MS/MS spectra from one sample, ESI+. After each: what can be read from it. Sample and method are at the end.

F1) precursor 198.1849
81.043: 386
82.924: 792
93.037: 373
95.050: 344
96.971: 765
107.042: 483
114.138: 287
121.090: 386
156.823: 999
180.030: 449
Formula: undetermined. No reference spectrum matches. Retention time: 379 s. Energy setting: 35.

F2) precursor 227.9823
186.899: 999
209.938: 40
Reads as inorganic or metal-containing ion. Retention time: 379 s. Energy setting: 35.

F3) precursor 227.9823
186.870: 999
Reads as inorganic or metal-containing ion. Retention time: 381 s. Energy setting: 35.

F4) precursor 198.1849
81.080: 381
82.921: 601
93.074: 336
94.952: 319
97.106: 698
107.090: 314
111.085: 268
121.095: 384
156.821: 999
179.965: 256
Ion formula probably C12H24NO+. Much of the strong signal is not assigned to this ion. The spectrum may be mixed. Retention time: 386 s. Energy setting: 35.

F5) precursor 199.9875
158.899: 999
Reads as inorganic or metal-containing ion. A better scan would help confirm this. Retention time: 390 s. Energy setting: 35.

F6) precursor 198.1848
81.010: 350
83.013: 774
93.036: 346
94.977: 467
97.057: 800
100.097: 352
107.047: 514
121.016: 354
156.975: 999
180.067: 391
Ion formula probably C12H24NO+. Much of the strong signal is not assigned to this ion. Retention time: 390 s. Energy setting: 35.

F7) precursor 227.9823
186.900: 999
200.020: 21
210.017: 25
Reads as inorganic or metal-containing ion. Retention time: 390 s. Energy setting: 35.

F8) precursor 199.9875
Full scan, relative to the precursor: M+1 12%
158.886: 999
Reads as inorganic or metal-containing ion. A better scan would help confirm this. Retention time: 392 s. Energy setting: 35.

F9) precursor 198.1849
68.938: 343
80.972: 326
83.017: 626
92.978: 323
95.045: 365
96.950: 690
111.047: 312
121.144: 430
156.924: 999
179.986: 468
Formula: undetermined. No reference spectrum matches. Retention time: 393 s. Energy setting: 35.

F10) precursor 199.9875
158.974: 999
Reads as inorganic or metal-containing ion. A better scan would help confirm this. Retention time: 394 s. Energy setting: 35.

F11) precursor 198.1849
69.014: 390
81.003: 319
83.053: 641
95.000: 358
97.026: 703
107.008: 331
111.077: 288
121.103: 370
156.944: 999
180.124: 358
Ion formula probably C12H24NO+. Much of the strong signal is not assigned to this ion. Retention time: 395 s. Energy setting: 35.

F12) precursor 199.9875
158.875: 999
Reads as inorganic or metal-containing ion. A better scan would help confirm this. Retention time: 396 s. Energy setting: 35.

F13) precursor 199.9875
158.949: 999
Reads as inorganic or metal-containing ion. A better scan would help confirm this. Retention time: 399 s. Energy setting: 35.

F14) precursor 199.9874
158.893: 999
Reads as inorganic or metal-containing ion. Retention time: 401 s. Energy setting: 35.

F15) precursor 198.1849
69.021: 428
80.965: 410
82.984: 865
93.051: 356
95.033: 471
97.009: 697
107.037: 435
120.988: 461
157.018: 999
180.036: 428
Ion formula probably C12H24NO+. Much of the strong signal is not assigned to this ion. Retention time: 404 s. Energy setting: 35.

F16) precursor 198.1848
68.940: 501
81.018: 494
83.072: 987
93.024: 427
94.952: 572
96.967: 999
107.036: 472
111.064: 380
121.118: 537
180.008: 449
Ion formula probably C12H24NO+. Much of the strong signal is not assigned to this ion. Retention time: 406 s. Energy setting: 35.

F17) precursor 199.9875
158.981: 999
Reads as inorganic or metal-containing ion. A better scan would help confirm this. Retention time: 408 s. Energy setting: 35.

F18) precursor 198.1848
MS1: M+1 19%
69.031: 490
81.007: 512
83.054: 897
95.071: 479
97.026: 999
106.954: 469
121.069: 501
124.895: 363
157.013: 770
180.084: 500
Ion formula probably C12H24NO+. A better scan would help confirm this. Much of the strong signal is not assigned to this ion. Retention time: 409 s. Energy setting: 35.

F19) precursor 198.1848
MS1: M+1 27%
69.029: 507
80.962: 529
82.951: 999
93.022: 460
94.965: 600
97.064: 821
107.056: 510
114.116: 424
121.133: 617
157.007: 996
Ion formula probably C12H24NO+. A better scan would help confirm this. Much of the strong signal is not assigned to this ion. Retention time: 411 s. Energy setting: 35.

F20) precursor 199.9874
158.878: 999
Reads as inorganic or metal-containing ion. A better scan would help confirm this. The spectrum may be mixed. Retention time: 412 s. Energy setting: 35.

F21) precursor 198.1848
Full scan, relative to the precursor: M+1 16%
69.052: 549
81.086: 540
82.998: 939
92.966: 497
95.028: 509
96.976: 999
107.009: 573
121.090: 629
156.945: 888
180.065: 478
Ion formula probably C12H24NO+. A better scan would help confirm this. Much of the strong signal is not assigned to this ion. Retention time: 413 s. Energy setting: 35.

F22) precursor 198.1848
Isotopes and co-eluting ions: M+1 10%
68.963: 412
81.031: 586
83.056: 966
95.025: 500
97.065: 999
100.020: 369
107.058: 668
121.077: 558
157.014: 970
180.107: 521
Ion formula probably C12H24NO+. Much of the strong signal is not assigned to this ion. Retention time: 415 s. Energy setting: 35.

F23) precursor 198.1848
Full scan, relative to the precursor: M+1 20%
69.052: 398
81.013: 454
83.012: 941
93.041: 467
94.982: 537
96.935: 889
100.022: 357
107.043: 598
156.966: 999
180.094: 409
Ion formula probably C12H24NO+. Much of the strong signal is not assigned to this ion. Retention time: 418 s. Energy setting: 35.

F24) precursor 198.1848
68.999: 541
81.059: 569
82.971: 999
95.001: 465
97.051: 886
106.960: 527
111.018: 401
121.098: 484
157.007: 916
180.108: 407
Ion formula probably C12H24NO+. A better scan would help confirm this. Much of the strong signal is not assigned to this ion. Retention time: 420 s. Energy setting: 35.

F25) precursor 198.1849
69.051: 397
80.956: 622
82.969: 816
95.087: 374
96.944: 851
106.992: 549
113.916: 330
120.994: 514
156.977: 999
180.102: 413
Ion formula probably C12H24NO+. Much of the strong signal is not assigned to this ion. Retention time: 422 s. Energy setting: 35.

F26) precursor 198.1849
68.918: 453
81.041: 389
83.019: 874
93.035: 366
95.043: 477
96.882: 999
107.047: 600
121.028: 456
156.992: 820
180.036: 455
Ion formula probably C12H24NO+. A better scan would help confirm this. Much of the strong signal is not assigned to this ion. The spectrum may be mixed. Retention time: 425 s. Energy setting: 35.

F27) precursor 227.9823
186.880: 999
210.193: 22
Reads as inorganic or metal-containing ion. Retention time: 427 s. Energy setting: 35.

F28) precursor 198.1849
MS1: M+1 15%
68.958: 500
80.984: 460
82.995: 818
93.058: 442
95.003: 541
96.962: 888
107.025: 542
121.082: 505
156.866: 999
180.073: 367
Ion formula probably C12H24NO+. A better scan would help confirm this. Much of the strong signal is not assigned to this ion. Retention time: 427 s. Energy setting: 35.

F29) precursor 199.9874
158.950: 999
Reads as inorganic or metal-containing ion. A better scan would help confirm this. The spectrum may be mixed. Retention time: 428 s. Energy setting: 35.

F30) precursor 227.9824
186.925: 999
Reads as inorganic or metal-containing ion. Retention time: 429 s. Energy setting: 35.

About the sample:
Listed for the study as a whole: Petroselinum crispum, blank sample
Acquired on: LTQ-FT (Thermo Fisher Scientific)
Sample: tissue: root; cultivar: Paramount; organism: Petroselinum crispum; treatment: cultivation shelf grown, 34S labeled
Dataset: LC-MS analysis of parsley
